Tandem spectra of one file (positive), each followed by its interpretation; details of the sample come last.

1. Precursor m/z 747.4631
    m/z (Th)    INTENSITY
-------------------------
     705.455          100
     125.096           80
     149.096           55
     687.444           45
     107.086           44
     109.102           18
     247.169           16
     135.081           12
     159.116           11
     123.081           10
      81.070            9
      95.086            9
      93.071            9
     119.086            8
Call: Tentatively Nigericin, COC1CC(CC2CCC(C)C(C(C)C(=O)O)O2)OC2(OC(C)(C3CCC(C)(C4OC(C5OC(O)(CO)C(C)CC5C)CC4C)O3)CC2C)C1C or a related isomer (C40H68O11, [M+Na]+). This ion alone may not settle the call. Confidence 0.53. Observed at 14.4 min.
Annotated peaks: 705.455 C38H66NaO10+ loss of C2H2O | 687.444 C38H64NaO9+ loss of C2H4O2 | 247.169 C16H23O2+ | 159.116 C12H15+ | 149.096 C10H13O+ | 135.081 C9H11O+ | 125.096 C8H13O+ | 123.081 C8H11O+ | 119.086 C9H11+ | 109.102 C8H13+ | 107.086 C8H11+ | 95.086 C7H11+ | 93.071 C7H9+ | 81.070 C6H9+

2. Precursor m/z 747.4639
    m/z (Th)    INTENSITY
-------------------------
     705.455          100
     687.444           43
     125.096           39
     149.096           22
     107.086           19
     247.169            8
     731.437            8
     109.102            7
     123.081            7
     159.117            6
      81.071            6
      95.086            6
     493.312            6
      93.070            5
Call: Likely Nigericin, COC1CC(CC2CCC(C)C(C(C)C(=O)O)O2)OC2(OC(C)(C3CCC(C)(C4OC(C5OC(O)(CO)C(C)CC5C)CC4C)O3)CC2C)C1C or a close isomer (C40H68O11, [M+Na]+). This ion alone may not settle the call. Confidence 0.72. Observed at 14.4 min.
Annotated peaks: 731.437 C39H64NaO11+ loss of CH4 | 705.455 C38H66NaO10+ loss of C2H2O | 687.444 C38H64NaO9+ loss of C2H4O2 | 247.169 C16H23O2+ | 159.117 C12H15+ | 149.096 C10H13O+ | 125.096 C8H13O+ | 123.081 C8H11O+ | 109.102 C8H13+ | 107.086 C8H11+ | 95.086 C7H11+ | 93.070 C7H9+ | 81.071 C6H9+

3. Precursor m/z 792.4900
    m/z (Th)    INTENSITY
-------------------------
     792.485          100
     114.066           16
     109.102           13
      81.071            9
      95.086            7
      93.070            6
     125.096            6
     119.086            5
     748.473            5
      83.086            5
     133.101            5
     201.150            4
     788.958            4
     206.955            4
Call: Low-mass fragments fit 125.096 C8H13O+, 119.086 C9H11+, 114.066 C4H8N3O+, 109.102 C8H13+, 95.086 C7H11+, 93.070 C7H9+. Observed at 14.4 min.

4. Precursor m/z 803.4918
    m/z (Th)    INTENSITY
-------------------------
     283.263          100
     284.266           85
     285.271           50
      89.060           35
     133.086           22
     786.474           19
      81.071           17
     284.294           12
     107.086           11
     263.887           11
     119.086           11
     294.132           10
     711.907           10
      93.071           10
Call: Likely formula C43H72O12 ([M+Na]+, ion C43H72NaO12+). This ion alone may not settle the call. Confidence 0.85. Observed at 14.4 min.
Annotated peaks: 283.263 C18H35O2+ | 119.086 C9H11+ | 107.086 C8H11+ | 93.071 C7H9+ | 81.071 C6H9+

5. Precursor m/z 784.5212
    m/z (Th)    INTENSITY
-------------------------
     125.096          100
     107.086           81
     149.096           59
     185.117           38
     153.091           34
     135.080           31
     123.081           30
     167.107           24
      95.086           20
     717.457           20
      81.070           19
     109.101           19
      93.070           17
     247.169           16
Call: Tentatively COC1CC(CC2CCC(C)C(C(C)C(=O)O)O2)OC2(OC(C)(C3CCC(C)(C4OC(C5OC(O)(COC(C)=O)C(C)CC5C)CC4C)O3)CC2C)C1C or a related isomer (C42H70O12, [M+NH4]+). Confidence 0.52. Observed at 14.4 min.
Chance of each structure for C42H70O12 [M+NH4]+: COC1CC(CC2CCC(C)C(C(C)C(=O)O)O2)OC2(OC(C)(C3CCC(C)(C4OC(C5OC(O)(COC(C)=O)C(C)CC5C)CC4C)O3)CC2C)C1C, p=39% | not listed, p=61%
Annotated peaks: 717.457 C41H65O10+ loss of CH9NO2 | 247.169 C16H23O2+ | 185.117 C10H17O3+ | 167.107 C10H15O2+ | 153.091 C9H13O2+ | 149.096 C10H13O+ | 135.080 C9H11O+ | 125.096 C8H13O+ | 123.081 C8H11O+ | 109.101 C8H13+ | 107.086 C8H11+ | 95.086 C7H11+ | 93.070 C7H9+ | 81.070 C6H9+

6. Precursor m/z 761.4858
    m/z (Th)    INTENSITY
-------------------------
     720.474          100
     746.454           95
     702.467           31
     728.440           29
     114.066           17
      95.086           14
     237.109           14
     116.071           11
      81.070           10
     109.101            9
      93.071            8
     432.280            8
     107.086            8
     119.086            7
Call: Low-mass fragments fit 119.086 C9H11+, 116.071 C5H10NO2+, 114.066 C4H8N3O+, 109.101 C8H13+, 107.086 C8H11+, 95.086 C7H11+, 81.070 C6H9+. Observed at 14.5 min.

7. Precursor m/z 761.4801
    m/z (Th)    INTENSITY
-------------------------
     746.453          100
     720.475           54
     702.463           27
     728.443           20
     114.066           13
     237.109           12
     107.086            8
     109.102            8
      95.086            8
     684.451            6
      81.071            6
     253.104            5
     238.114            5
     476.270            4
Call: Best ion formula, uncertain: C41H70NaO11+. Observed at 14.6 min.

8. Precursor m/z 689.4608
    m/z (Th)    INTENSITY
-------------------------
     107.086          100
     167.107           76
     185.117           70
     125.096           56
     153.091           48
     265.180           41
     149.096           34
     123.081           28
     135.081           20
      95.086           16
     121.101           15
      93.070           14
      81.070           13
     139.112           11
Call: Likely formula C40H64O9 ([M+H]+, ion C40H65O9+). Confidence 0.73. Observed at 14.7 min.
Annotated peaks: 265.180 C16H25O3+ | 185.117 C10H17O3+ | 167.107 C10H15O2+ | 153.091 C9H13O2+ | 149.096 C10H13O+ | 139.112 C9H15O+ | 135.081 C9H11O+ | 125.096 C8H13O+ | 123.081 C8H11O+ | 121.101 C9H13+ | 107.086 C8H11+ | 95.086 C7H11+ | 93.070 C7H9+ | 81.070 C6H9+

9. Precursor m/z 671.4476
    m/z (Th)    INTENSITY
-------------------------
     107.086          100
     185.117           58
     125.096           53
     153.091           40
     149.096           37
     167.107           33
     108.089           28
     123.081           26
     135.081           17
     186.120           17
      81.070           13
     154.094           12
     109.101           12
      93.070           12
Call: Low-mass fragments fit 149.096 C10H13O+, 135.081 C9H11O+, 125.096 C8H13O+, 123.081 C8H11O+, 109.101 C8H13+, 107.086 C8H11+, 93.070 C7H9+, 81.070 C6H9+. Ranked ion formulas (unconfirmed): C35H63N2O10+ 0.30. Observed at 14.8 min.

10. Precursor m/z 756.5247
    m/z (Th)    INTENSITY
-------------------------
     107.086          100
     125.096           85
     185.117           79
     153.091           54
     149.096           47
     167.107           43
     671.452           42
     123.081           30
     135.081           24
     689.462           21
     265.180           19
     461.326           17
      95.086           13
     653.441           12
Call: Likely formula C41H70O11 ([M+NH4]+, ion C41H74NO11+). Confidence 1.00. Observed at 14.8 min.
Chance of each structure for C41H70O11 [M+NH4]+: COC1CC(CC2CCC(C)C(C(C)C(=O)O)O2)OC2(OC(C)(C3CCC(C)(C4OC(C5OC(CO)(OC)C(C)CC5C)CC4C)O3)CC2C)C1C, p=8% | COCC1(O)OC(C2CC(C)C(C3(C)CCC(C4(C)CC(C)C5(OC(CC6CCC(C)C(C(C)C(=O)O)O6)CC(OC)C5C)O4)O3)O2)C(C)CC1C, p=4% | COC(=O)C(C)C1OC(CC2CC(OC)C(C)C3(O2)OC(C)(C2CCC(C)(C4OC(C5OC(O)(CO)C(C)CC5C)CC4C)O2)CC3C)CCC1C (in silico), p=4% | COC1CC(CC(O)CCC(C)C=C(C)C(=O)O)OC2(OC(C)(C3CCC(C)(C4OC(C5OC(OC)(OC)C(C)CC5C)CC4C)O3)CC2C)C1C, p=4% | not listed, p=80%
Annotated peaks: 689.462 C40H65O9+ loss of CH9NO2 | 671.452 C40H63O8+ loss of CH11NO3 | 653.441 C40H61O7+ | 461.326 C28H45O5+ | 265.180 C16H25O3+ | 185.117 C10H17O3+ | 167.107 C10H15O2+ | 153.091 C9H13O2+ | 149.096 C10H13O+ | 135.081 C9H11O+ | 125.096 C8H13O+ | 123.081 C8H11O+ | 107.086 C8H11+ | 95.086 C7H11+

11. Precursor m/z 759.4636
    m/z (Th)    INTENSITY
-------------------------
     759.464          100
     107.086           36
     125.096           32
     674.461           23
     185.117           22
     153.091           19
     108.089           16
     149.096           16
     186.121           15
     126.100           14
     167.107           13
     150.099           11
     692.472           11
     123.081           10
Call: Likely formula C41H68O11 ([M+Na]+, ion C41H68NaO11+). This ion alone may not settle the call. Confidence 0.84. Observed at 14.8 min.
Annotated peaks: 759.464 precursor | 674.461 C36H66O11+• | 185.117 C10H17O3+ | 167.107 C10H15O2+ | 153.091 C9H13O2+ | 149.096 C10H13O+ | 125.096 C8H13O+ | 123.081 C8H11O+ | 107.086 C8H11+

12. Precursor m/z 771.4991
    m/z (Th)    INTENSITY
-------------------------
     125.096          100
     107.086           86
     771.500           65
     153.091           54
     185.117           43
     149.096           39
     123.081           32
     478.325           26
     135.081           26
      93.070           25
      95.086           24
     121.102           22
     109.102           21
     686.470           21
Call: Low-mass fragments fit 149.096 C10H13O+, 135.081 C9H11O+, 125.096 C8H13O+, 123.081 C8H11O+, 121.102 C9H13+, 109.102 C8H13+, 107.086 C8H11+, 95.086 C7H11+, 93.070 C7H9+. Observed at 14.9 min.

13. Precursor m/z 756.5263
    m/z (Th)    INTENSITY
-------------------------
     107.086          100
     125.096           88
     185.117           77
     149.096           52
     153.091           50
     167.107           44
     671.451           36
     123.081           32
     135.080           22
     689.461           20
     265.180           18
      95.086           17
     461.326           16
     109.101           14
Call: Likely formula C41H70O11 ([M+NH4]+, ion C41H74NO11+). Confidence 1.00. Observed at 14.9 min.
Chance of each structure for C41H70O11 [M+NH4]+: COC1CC(CC2CCC(C)C(C(C)C(=O)O)O2)OC2(OC(C)(C3CCC(C)(C4OC(C5OC(CO)(OC)C(C)CC5C)CC4C)O3)CC2C)C1C, p=8% | COCC1(O)OC(C2CC(C)C(C3(C)CCC(C4(C)CC(C)C5(OC(CC6CCC(C)C(C(C)C(=O)O)O6)CC(OC)C5C)O4)O3)O2)C(C)CC1C, p=4% | COC(=O)C(C)C1OC(CC2CC(OC)C(C)C3(O2)OC(C)(C2CCC(C)(C4OC(C5OC(O)(CO)C(C)CC5C)CC4C)O2)CC3C)CCC1C (in silico), p=4% | COC1CC(CC(O)CCC(C)C=C(C)C(=O)O)OC2(OC(C)(C3CCC(C)(C4OC(C5OC(OC)(OC)C(C)CC5C)CC4C)O3)CC2C)C1C, p=4% | not listed, p=80%
Annotated peaks: 671.451 C40H63O8+ loss of CH11NO3 | 461.326 C28H45O5+ | 265.180 C16H25O3+ | 185.117 C10H17O3+ | 167.107 C10H15O2+ | 153.091 C9H13O2+ | 149.096 C10H13O+ | 135.080 C9H11O+ | 125.096 C8H13O+ | 123.081 C8H11O+ | 109.101 C8H13+ | 107.086 C8H11+ | 95.086 C7H11+

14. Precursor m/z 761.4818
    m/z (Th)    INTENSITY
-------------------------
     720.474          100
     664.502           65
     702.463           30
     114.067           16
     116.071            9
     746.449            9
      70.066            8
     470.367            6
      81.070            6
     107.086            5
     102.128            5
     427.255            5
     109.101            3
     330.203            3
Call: Best ion formula, uncertain: C41H70NaO11+. This scan alone may not settle the call. Observed at 15.0 min.

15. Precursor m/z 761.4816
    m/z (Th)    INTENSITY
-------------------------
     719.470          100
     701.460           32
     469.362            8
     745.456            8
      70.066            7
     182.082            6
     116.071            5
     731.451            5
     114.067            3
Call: Likely formula C41H70O11 ([M+Na]+, ion C41H70NaO11+). This scan alone may not settle the call. Confidence 0.85. Observed at 15.0 min.
Chance of each structure for C41H70O11 [M+Na]+: COC1CC(CC2CCC(C)C(C(C)C(=O)O)O2)OC2(OC(C)(C3CCC(C)(C4OC(C5OC(CO)(OC)C(C)CC5C)CC4C)O3)CC2C)C1C, p=7% | COC1CC(CC2CCC(C)C(C(C)C(=O)O)O2)OC2(OC(C)(C3CCC(C)(C4OC(C5OC(OC)(OC)C(C)CC5C)CC4C)O3)CC2C)C1C (in silico), p=3% | not listed, p=90%
Annotated peaks: 719.470 C39H68NaO10+ loss of C2H2O | 701.460 C39H66NaO9+ loss of C2H4O2

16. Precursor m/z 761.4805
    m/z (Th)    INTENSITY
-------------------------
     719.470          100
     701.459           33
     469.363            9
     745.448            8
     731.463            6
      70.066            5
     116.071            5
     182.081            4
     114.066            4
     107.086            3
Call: Likely formula C41H70O11 ([M+Na]+, ion C41H70NaO11+). This scan alone may not settle the call. Confidence 0.89. Observed at 15.0 min.
Chance of each structure for C41H70O11 [M+Na]+: COC1CC(CC2CCC(C)C(C(C)C(=O)O)O2)OC2(OC(C)(C3CCC(C)(C4OC(C5OC(CO)(OC)C(C)CC5C)CC4C)O3)CC2C)C1C, p=7% | COC1CC(CC2CCC(C)C(C(C)C(=O)O)O2)OC2(OC(C)(C3CCC(C)(C4OC(C5OC(OC)(OC)C(C)CC5C)CC4C)O3)CC2C)C1C (in silico), p=3% | not listed, p=90%
Annotated peaks: 719.470 C39H68NaO10+ loss of C2H2O | 701.459 C39H66NaO9+ loss of C2H4O2

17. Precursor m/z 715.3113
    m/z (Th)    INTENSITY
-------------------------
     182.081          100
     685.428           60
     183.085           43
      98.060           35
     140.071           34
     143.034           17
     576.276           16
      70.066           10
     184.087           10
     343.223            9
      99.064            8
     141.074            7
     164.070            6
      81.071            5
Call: Low-mass fragments fit 143.034 C6H7O4+, 140.071 C7H10NO2+, 98.060 C5H8NO+. Observed at 15.1 min.

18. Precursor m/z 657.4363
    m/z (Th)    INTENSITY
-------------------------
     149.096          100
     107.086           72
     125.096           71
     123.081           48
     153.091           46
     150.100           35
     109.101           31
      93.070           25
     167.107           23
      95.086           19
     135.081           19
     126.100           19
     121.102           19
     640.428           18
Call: Tentatively C=CC=CCCC1OC2CCC3(C)OC4C(O)CC5(C)OC(CCC=C(C)C(C)=CC=O)C(C)CC5OC4CC3OC2CCC1(C)O or a related isomer (C39H60O8, [M+H]+). Confidence 0.51. Observed at 15.2 min.
Chance of each structure for C39H60O8 [M+H]+: C=CC=CCCC1OC2CCC3(C)OC4C(O)CC5(C)OC(CCC=C(C)C(C)=CC=O)C(C)CC5OC4CC3OC2CCC1(C)O, p=15% | C=CC=CCCC1CC(C)(O)CC2OC3CC4OC5CC(C)C(CCC=C(C)C(C)=CC=O)OC5(C)CC(O)C4OC3(C)CCC2O1, p=10% | not listed, p=75%
Annotated peaks: 167.107 C10H15O2+ | 153.091 C9H13O2+ | 149.096 C10H13O+ | 135.081 C9H11O+ | 125.096 C8H13O+ | 123.081 C8H11O+ | 121.102 C9H13+ | 109.101 C8H13+ | 107.086 C8H11+ | 95.086 C7H11+ | 93.070 C7H9+

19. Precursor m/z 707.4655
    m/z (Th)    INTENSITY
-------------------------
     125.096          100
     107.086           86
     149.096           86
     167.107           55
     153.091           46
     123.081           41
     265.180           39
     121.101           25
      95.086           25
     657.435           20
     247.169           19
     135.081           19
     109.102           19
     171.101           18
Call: Low-mass fragments fit 149.096 C10H13O+, 135.081 C9H11O+, 125.096 C8H13O+, 123.081 C8H11O+, 121.101 C9H13+, 109.102 C8H13+, 107.086 C8H11+, 95.086 C7H11+. Ranked ion formulas (unconfirmed): C40H68O8P+ 0.38. Observed at 15.2 min.

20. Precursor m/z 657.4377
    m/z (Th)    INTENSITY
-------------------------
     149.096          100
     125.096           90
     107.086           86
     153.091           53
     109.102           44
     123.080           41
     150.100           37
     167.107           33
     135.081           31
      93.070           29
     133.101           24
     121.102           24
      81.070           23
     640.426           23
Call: Tentatively C=CC=CCCC1OC2CCC3(C)OC4C(O)CC5(C)OC(CCC=C(C)C(C)=CC=O)C(C)CC5OC4CC3OC2CCC1(C)O or a related isomer (C39H60O8, [M+H]+). Confidence 0.51. Observed at 15.2 min.
Chance of each structure for C39H60O8 [M+H]+: C=CC=CCCC1OC2CCC3(C)OC4C(O)CC5(C)OC(CCC=C(C)C(C)=CC=O)C(C)CC5OC4CC3OC2CCC1(C)O, p=15% | C=CC=CCCC1CC(C)(O)CC2OC3CC4OC5CC(C)C(CCC=C(C)C(C)=CC=O)OC5(C)CC(O)C4OC3(C)CCC2O1, p=10% | not listed, p=75%
Annotated peaks: 167.107 C10H15O2+ | 153.091 C9H13O2+ | 149.096 C10H13O+ | 135.081 C9H11O+ | 133.101 C10H13+ | 125.096 C8H13O+ | 123.080 C8H11O+ | 121.102 C9H13+ | 109.102 C8H13+ | 107.086 C8H11+ | 93.070 C7H9+ | 81.070 C6H9+

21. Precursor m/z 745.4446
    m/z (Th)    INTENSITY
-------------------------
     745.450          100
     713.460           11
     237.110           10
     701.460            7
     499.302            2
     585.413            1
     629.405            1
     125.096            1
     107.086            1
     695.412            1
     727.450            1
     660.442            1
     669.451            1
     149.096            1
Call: Low-mass fragments fit 149.096 C10H13O+, 125.096 C8H13O+, 107.086 C8H11+. Observed at 15.2 min.

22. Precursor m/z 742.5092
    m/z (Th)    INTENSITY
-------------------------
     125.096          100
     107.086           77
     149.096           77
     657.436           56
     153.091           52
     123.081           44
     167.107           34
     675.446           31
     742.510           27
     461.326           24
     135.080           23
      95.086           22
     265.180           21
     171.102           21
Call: [M+NH4]+ of C40H68O11; best candidate, uncertain: Nigericin, COC1CC(CC2CCC(C)C(C(C)C(=O)O)O2)OC2(OC(C)(C3CCC(C)(C4OC(C5OC(O)(CO)C(C)CC5C)CC4C)O3)CC2C)C1C. Confidence 0.53. Observed at 15.3 min.
Chance of each structure for C40H68O11 [M+NH4]+: Nigericin, COC1CC(CC2CCC(C)C(C(C)C(=O)O)O2)OC2(OC(C)(C3CCC(C)(C4OC(C5OC(O)(CO)C(C)CC5C)CC4C)O3)CC2C)C1C, p=53% | Abierixin, COC1CC(CC(O)CCC(C)C=C(C)C(=O)O)OC2(OC(C)(C3CCC(C)(C4OC(C5OC(O)(CO)C(C)CC5C)CC4C)O3)CC2C)C1C, p=12% | CC1CC(C)C(O)(CO)OC1C1CC(C)C(C2(C)CCC(C3(C)CC(C)C4(OC(CC5CCC(C)C(C(C)C(=O)O)O5)CC(CO)C4C)O3)O2)O1, p=4% | not listed, p=31%
Annotated peaks: 742.510 precursor | 675.446 C39H63O9+ loss of CH9NO2 | 657.436 C39H61O8+ loss of CH11NO3 | 461.326 C28H45O5+ | 265.180 C16H25O3+ | 171.102 C9H15O3+ | 167.107 C10H15O2+ | 153.091 C9H13O2+ | 149.096 C10H13O+ | 135.080 C9H11O+ | 125.096 C8H13O+ | 123.081 C8H11O+ | 107.086 C8H11+ | 95.086 C7H11+

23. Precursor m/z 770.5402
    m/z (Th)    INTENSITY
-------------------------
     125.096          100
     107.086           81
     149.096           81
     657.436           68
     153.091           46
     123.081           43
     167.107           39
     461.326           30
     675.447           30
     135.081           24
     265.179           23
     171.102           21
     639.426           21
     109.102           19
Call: Likely formula C42H72O11 ([M+NH4]+, ion C42H76NO11+). Confidence 0.81. Observed at 15.3 min.
Annotated peaks: 675.447 C39H63O9+ loss of C3H13NO2 | 657.436 C39H61O8+ | 639.426 C39H59O7+ | 461.326 C28H45O5+ | 265.179 C16H25O3+ | 171.102 C9H15O3+ | 167.107 C10H15O2+ | 153.091 C9H13O2+ | 149.096 C10H13O+ | 135.081 C9H11O+ | 125.096 C8H13O+ | 123.081 C8H11O+ | 109.102 C8H13+ | 107.086 C8H11+

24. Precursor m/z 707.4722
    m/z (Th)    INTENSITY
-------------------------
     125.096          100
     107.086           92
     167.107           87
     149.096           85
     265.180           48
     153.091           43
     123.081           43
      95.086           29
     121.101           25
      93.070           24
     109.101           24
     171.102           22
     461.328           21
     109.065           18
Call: The ion is C40H67O10+. Confidence 0.93. Observed at 15.3 min.
Chance of each structure: Nigericin, COC1CC(CC2CCC(C)C(C(C)C(=O)O)O2)OC2(OC(C)(C3CCC(C)(C4OC(C5OC(O)(CO)C(C)CC5C)CC4C)O3)CC2C)C1C as [M+H-H2O]+, p=30% | COC1CC(CC2CCC(C)C(C(C)C(=O)O)O2)OC2(OC(C)(C3CCC(C)(C4OC(C5OC(C=O)C(C)CC5C)CC4C)O3)CC2C)C1C as [M+H]+, p=14% | Abierixin, COC1CC(CC(O)CCC(C)C=C(C)C(=O)O)OC2(OC(C)(C3CCC(C)(C4OC(C5OC(O)(CO)C(C)CC5C)CC4C)O3)CC2C)C1C as [M+H-H2O]+, p=5% | not listed, p=51%
Annotated peaks: 461.328 C28H45O5+ | 265.180 C16H25O3+ | 171.102 C9H15O3+ | 167.107 C10H15O2+ | 153.091 C9H13O2+ | 149.096 C10H13O+ | 125.096 C8H13O+ | 123.081 C8H11O+ | 121.101 C9H13+ | 109.101 C8H13+ | 109.065 C7H9O+ | 107.086 C8H11+ | 95.086 C7H11+ | 93.070 C7H9+

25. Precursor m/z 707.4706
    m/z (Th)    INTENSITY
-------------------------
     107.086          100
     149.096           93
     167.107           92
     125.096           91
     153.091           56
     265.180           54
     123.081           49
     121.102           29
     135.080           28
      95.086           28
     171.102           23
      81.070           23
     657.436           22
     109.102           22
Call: The ion is C40H67O10+. Confidence 0.93. Observed at 15.3 min.
Chance of each structure: Nigericin, COC1CC(CC2CCC(C)C(C(C)C(=O)O)O2)OC2(OC(C)(C3CCC(C)(C4OC(C5OC(O)(CO)C(C)CC5C)CC4C)O3)CC2C)C1C as [M+H-H2O]+, p=30% | COC1CC(CC2CCC(C)C(C(C)C(=O)O)O2)OC2(OC(C)(C3CCC(C)(C4OC(C5OC(C=O)C(C)CC5C)CC4C)O3)CC2C)C1C as [M+H]+, p=14% | Abierixin, COC1CC(CC(O)CCC(C)C=C(C)C(=O)O)OC2(OC(C)(C3CCC(C)(C4OC(C5OC(O)(CO)C(C)CC5C)CC4C)O3)CC2C)C1C as [M+H-H2O]+, p=5% | not listed, p=51%
Annotated peaks: 657.436 C39H61O8+ loss of CH6O2 | 265.180 C16H25O3+ | 171.102 C9H15O3+ | 167.107 C10H15O2+ | 153.091 C9H13O2+ | 149.096 C10H13O+ | 135.080 C9H11O+ | 125.096 C8H13O+ | 123.081 C8H11O+ | 121.102 C9H13+ | 109.102 C8H13+ | 107.086 C8H11+ | 95.086 C7H11+ | 81.070 C6H9+

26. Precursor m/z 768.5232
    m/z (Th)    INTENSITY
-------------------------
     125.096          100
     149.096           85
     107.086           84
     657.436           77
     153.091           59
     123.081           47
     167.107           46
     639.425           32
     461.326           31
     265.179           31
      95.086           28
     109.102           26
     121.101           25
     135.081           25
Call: Low-mass fragments fit 149.096 C10H13O+, 135.081 C9H11O+, 125.096 C8H13O+, 123.081 C8H11O+, 121.101 C9H13+, 109.102 C8H13+, 107.086 C8H11+, 95.086 C7H11+. Observed at 15.3 min.

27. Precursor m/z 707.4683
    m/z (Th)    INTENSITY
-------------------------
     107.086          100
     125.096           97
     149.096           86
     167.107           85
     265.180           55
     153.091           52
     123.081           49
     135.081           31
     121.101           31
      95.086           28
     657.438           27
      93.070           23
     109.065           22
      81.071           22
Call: Low-mass fragments fit 149.096 C10H13O+, 135.081 C9H11O+, 125.096 C8H13O+, 123.081 C8H11O+, 121.101 C9H13+, 109.065 C7H9O+, 107.086 C8H11+, 95.086 C7H11+, 93.070 C7H9+, 81.071 C6H9+. Observed at 15.4 min.

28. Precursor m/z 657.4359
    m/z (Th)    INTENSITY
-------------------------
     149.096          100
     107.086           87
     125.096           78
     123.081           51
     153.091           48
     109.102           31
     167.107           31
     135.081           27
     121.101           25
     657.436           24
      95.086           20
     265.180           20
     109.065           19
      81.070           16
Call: Best ion formula, uncertain: C39H61O8+. Confidence 0.79. Observed at 15.4 min.
Annotated peaks: 657.436 precursor | 265.180 C16H25O3+ | 167.107 C10H15O2+ | 153.091 C9H13O2+ | 149.096 C10H13O+ | 135.081 C9H11O+ | 125.096 C8H13O+ | 123.081 C8H11O+ | 121.101 C9H13+ | 109.102 C8H13+ | 109.065 C7H9O+ | 107.086 C8H11+ | 95.086 C7H11+ | 81.070 C6H9+

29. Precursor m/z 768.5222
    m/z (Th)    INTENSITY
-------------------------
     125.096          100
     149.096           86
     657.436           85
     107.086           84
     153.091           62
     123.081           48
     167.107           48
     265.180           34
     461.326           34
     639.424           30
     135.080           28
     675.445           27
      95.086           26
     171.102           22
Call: Low-mass fragments fit 171.102 C9H15O3+, 149.096 C10H13O+, 135.080 C9H11O+, 125.096 C8H13O+, 123.081 C8H11O+, 107.086 C8H11+, 95.086 C7H11+. Observed at 15.4 min.

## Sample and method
Organism listed for the study: Streptomyces
MS platform: Q Exactive
Sample: medium: SY; genotype: wild type; extract: methanol
Project: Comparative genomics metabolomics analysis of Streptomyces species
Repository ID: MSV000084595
